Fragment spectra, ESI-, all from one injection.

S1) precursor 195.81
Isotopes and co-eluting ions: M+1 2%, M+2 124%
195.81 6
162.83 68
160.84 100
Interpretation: Likely inorganic or metal-containing ion. A better scan would help confirm this. Retention 7.8 min. Energy setting: 13.2.

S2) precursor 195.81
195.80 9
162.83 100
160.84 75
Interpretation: Likely inorganic or metal-containing ion. A better scan would help confirm this. Retention 8.2 min. Energy setting: 13.2.

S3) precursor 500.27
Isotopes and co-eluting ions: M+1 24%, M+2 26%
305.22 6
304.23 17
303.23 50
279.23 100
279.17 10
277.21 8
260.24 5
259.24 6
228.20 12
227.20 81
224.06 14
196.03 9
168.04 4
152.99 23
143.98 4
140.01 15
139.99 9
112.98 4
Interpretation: Tentatively the lipid LPE 18:1 (C23H46NO7P, [M+Na-2H]-). This ion alone may not settle the call. Retention 8.4 min. Energy setting: 38.

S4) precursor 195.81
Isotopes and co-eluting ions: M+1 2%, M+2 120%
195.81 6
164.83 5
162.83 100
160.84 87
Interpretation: Likely inorganic or metal-containing ion. A better scan would help confirm this. Retention 8.5 min. Energy setting: 13.2.

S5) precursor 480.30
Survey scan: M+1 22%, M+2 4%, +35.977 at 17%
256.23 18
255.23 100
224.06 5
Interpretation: Tentative composition C23H45NO7P-. What was isolated is the M+2 isotope of that ion. Retention 8.5 min. Energy setting: 36.

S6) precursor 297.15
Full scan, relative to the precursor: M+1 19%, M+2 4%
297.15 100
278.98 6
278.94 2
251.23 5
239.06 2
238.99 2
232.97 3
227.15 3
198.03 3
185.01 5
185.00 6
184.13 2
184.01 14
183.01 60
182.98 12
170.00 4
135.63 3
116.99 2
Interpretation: Tentative composition C19H21O3-. A better scan would help confirm this. Retention 8.7 min. Energy setting: 21.

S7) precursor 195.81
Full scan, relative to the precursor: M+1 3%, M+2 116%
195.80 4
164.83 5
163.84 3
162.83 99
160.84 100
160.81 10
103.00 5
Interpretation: Likely inorganic or metal-containing ion. A better scan would help confirm this. Retention 8.9 min. Energy setting: 13.2.

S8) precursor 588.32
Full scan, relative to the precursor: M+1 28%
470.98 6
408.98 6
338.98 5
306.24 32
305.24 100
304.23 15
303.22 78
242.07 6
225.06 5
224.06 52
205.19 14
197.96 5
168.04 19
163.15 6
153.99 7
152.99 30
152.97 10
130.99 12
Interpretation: Tentative composition C27H52NNaO9P-. This ion alone may not settle the call. Retention 8.9 min. Energy setting: 44.6.

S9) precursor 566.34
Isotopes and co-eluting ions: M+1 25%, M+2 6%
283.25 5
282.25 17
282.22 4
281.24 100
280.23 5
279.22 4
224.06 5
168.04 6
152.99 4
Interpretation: Tentative composition C27H51NO9P-. What was isolated is the M+2 isotope of that ion. Retention 8.9 min. Energy setting: 43.

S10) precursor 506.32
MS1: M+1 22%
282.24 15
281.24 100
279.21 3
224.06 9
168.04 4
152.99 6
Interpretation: Tentative composition C25H47NO7P-. What was isolated is the M+2 isotope of that ion. Retention 8.9 min. Energy setting: 38.

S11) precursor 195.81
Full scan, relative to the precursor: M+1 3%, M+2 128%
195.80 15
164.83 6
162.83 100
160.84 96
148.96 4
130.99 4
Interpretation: Likely inorganic or metal-containing ion. A better scan would help confirm this. Retention 9.1 min. Energy setting: 13.2.

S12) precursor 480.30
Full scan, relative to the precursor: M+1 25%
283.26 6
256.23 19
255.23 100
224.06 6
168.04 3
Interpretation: Tentative composition C23H45NO7P-. What was isolated is the M+2 isotope of that ion. Retention 9.3 min. Energy setting: 36.

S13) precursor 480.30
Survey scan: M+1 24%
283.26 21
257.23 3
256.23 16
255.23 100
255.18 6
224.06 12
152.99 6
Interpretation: Tentative composition C23H45NO7P-. What was isolated is the M+2 isotope of that ion. Retention 9.4 min. Energy setting: 36.

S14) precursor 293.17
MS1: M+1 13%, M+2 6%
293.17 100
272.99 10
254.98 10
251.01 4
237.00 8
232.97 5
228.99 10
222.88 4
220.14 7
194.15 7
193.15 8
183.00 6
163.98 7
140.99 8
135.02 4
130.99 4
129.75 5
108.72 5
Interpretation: Tentative composition C17H25O4-. A better scan would help confirm this. Retention 9.4 min. Energy setting: 21.

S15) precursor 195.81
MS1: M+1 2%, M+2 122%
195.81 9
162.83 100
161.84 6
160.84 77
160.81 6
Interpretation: Likely inorganic or metal-containing ion. A better scan would help confirm this. Retention 9.5 min. Energy setting: 13.2.

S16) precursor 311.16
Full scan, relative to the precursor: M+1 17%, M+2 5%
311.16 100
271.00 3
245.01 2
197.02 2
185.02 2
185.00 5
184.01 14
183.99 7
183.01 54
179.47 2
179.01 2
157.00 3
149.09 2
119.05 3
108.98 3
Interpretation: Tentative composition C20H23O3-. A better scan would help confirm this. Retention 9.6 min. Energy setting: 22.

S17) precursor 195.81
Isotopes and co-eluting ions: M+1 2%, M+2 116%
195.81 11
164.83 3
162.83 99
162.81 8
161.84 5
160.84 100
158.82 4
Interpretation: Likely inorganic or metal-containing ion. A better scan would help confirm this. Retention 9.7 min. Energy setting: 13.2.

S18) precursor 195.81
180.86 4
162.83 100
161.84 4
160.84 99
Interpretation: Likely inorganic or metal-containing ion. A better scan would help confirm this. Retention 9.9 min. Energy setting: 13.2.

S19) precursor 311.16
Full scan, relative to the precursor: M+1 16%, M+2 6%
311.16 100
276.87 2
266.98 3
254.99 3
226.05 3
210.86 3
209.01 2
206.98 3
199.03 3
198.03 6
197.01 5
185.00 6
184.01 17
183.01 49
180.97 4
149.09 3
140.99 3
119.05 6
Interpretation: Tentative composition C20H23O3-. A better scan would help confirm this. Retention 10.0 min. Energy setting: 22.

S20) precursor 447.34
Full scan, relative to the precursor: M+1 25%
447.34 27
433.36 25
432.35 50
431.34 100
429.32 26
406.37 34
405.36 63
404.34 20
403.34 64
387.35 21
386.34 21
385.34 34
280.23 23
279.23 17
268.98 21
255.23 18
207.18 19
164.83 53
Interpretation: Tentative composition C26H48NaO4-. This ion alone may not settle the call. Retention 10.1 min. Energy setting: 33.

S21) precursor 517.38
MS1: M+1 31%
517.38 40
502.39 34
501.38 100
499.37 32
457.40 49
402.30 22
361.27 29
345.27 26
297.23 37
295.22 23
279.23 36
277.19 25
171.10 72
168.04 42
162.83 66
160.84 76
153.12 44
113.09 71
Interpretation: Tentative composition C30H54NaO5-. This ion alone may not settle the call. Retention 10.1 min. Energy setting: 39.

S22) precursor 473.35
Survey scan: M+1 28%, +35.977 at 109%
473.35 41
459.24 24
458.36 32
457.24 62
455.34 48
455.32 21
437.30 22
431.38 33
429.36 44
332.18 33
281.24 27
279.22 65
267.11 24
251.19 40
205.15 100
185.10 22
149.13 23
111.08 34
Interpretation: Tentative composition C28H50NaO4-. This ion alone may not settle the call. Retention 10.1 min. Energy setting: 35.4.

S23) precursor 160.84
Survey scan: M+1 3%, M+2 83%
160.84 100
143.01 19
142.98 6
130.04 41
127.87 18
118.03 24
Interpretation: Likely inorganic or metal-containing ion. A better scan would help confirm this. Retention 10.2 min. Energy setting: 10.4.

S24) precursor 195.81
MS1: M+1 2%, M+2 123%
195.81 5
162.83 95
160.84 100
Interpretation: Likely inorganic or metal-containing ion. A better scan would help confirm this. Retention 10.2 min. Energy setting: 13.2.

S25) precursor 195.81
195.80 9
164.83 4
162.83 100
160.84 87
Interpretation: Likely inorganic or metal-containing ion. A better scan would help confirm this. Retention 10.4 min. Energy setting: 13.2.

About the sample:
Organism: Homo sapiens
Instrument: Agilent 6550 QTOF
Sample metadata: method: RPLC negative mode; material: follicular fluid; fertility status: Control; sample source: Follicular fluid
Project: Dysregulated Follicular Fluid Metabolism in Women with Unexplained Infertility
